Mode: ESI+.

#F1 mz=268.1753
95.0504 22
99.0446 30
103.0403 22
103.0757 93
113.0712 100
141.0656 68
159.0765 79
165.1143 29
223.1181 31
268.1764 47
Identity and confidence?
Tentative composition C11H26NO6+. A better scan would help confirm this. RT = 91 s

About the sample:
Listed for the study as a whole: Homo sapiens, environmental samples
Acquired on: Orbitrap (Q-Exactive)
Study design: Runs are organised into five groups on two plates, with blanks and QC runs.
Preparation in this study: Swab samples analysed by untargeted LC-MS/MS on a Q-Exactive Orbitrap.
Material: swab
